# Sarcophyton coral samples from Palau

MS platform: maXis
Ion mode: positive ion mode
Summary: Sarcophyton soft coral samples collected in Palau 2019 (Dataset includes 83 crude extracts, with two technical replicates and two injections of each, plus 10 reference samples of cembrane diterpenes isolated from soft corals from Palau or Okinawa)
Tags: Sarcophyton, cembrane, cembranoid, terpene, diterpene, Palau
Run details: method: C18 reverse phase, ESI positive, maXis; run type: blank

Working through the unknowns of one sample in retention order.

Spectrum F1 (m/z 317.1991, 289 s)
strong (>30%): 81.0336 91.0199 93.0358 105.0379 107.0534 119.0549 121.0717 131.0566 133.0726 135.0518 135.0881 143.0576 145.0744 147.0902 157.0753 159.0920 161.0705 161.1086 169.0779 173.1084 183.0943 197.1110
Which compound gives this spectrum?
Low-mass fragments fit 159.0920 C10H11N2+, 81.0336 C5H5O+. Often a marker: 159.0920 (tryptophan immonium); isomers are possible.

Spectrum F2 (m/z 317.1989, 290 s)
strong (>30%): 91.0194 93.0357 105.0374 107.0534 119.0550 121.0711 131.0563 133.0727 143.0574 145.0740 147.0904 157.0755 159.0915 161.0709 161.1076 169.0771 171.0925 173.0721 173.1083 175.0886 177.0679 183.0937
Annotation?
Low-mass fragments fit 161.1076 C10H13N2+, 159.0915 C10H11N2+, 157.0755 C10H9N2+. Often a marker: 159.0915 (tryptophan immonium); isomers are possible.

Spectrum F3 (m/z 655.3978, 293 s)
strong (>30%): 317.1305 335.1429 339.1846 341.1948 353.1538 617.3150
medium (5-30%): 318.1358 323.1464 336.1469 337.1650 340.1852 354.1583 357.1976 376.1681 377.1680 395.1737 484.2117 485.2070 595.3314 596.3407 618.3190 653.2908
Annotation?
Best ion formula, uncertain: C40H56NaO6+. This scan alone may not settle the call.

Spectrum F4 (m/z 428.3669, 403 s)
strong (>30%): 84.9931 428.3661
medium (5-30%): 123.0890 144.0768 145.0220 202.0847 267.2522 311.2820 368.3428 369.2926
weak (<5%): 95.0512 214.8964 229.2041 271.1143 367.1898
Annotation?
Neutral losses: C3H9N to 369.2926. Low-mass fragments fit 144.0768 C5H10N3O2+.

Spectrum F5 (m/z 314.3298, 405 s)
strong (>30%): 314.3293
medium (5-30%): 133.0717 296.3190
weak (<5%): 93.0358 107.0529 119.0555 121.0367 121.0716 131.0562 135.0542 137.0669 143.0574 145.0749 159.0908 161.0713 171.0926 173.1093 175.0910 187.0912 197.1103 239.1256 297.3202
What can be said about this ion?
Neutral losses: H2O to 296.3190.

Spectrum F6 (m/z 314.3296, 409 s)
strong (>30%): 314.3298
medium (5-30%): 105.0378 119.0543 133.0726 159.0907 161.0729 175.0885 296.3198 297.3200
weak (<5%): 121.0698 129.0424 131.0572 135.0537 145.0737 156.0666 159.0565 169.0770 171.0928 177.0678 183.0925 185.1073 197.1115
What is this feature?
Not annotated.

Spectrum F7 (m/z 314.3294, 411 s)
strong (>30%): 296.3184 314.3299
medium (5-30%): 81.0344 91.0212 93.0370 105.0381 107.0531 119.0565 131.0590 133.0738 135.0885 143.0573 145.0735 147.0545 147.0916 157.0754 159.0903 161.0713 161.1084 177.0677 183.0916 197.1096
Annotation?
Neutral losses: H2O to 296.3184.

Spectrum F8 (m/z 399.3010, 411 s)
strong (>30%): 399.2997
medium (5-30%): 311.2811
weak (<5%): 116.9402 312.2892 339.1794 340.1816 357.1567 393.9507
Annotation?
Formula candidates: C25H39N2O2+ 0.47.

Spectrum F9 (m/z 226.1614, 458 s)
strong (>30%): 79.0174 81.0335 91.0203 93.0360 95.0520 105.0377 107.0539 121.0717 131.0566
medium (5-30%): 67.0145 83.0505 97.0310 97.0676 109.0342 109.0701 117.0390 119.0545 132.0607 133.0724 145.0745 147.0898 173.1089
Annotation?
No annotation.

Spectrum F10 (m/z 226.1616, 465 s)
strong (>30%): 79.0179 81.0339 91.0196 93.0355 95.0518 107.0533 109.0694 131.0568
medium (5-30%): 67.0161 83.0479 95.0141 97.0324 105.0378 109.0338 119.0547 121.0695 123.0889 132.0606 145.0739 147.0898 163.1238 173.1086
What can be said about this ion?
Not annotated.

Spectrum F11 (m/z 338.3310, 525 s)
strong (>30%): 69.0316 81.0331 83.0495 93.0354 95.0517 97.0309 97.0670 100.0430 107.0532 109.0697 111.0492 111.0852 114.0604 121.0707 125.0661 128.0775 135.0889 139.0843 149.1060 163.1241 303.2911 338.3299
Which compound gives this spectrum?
Low-mass fragments fit 83.0495 C5H7O+, 81.0331 C5H5O+.

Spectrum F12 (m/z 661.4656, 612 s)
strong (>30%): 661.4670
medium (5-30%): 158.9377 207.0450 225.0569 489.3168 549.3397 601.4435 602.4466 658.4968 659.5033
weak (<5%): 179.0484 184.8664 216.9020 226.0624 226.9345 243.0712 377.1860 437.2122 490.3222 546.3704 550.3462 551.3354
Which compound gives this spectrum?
Best ion formula, uncertain: C37H66NaO8+.

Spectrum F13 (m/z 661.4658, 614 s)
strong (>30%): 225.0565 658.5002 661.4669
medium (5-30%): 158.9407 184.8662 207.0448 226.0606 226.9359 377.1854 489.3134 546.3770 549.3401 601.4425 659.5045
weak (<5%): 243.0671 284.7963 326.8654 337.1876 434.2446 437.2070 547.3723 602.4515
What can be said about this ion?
Best ion formula, uncertain: C37H66NaO8+. This scan alone may not settle the call.

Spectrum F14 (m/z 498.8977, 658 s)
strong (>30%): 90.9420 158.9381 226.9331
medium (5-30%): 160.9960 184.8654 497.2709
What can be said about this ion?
Reads as inorganic or metal-containing ion. Confidence 0.80.

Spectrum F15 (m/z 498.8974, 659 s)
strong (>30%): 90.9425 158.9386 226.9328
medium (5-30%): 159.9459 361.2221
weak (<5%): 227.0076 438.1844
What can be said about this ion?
Reads as inorganic or metal-containing ion. Confidence 0.80.

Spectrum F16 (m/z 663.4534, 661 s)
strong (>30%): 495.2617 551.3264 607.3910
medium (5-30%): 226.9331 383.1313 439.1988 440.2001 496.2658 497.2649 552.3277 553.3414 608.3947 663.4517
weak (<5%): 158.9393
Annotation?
Composition C42H64O4P+; not identified further. This scan alone may not settle the call.

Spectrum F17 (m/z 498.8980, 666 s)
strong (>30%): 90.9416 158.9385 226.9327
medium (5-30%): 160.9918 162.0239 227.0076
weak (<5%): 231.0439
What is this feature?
Reads as inorganic or metal-containing ion. Confidence 0.80.

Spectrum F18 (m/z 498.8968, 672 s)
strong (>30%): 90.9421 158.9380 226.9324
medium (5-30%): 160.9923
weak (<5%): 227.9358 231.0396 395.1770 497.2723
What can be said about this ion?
Reads as inorganic or metal-containing ion. Confidence 0.80.

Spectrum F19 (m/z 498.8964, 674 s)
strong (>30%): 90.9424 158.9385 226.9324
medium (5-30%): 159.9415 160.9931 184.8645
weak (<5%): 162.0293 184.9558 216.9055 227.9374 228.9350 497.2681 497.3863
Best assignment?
Reads as inorganic or metal-containing ion. Confidence 0.80.

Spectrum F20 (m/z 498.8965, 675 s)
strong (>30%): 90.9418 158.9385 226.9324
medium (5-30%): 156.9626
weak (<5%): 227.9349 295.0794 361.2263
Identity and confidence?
Reads as inorganic or metal-containing ion. Confidence 0.80.

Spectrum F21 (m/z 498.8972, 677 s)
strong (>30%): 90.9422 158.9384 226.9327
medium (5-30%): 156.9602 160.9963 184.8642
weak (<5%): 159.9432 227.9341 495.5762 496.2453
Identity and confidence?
Reads as inorganic or metal-containing ion. Confidence 0.80.

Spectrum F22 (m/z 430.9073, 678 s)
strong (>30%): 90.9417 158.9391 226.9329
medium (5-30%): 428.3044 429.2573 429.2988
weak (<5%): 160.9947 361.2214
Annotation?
Reads as inorganic or metal-containing ion. Confidence 0.80.
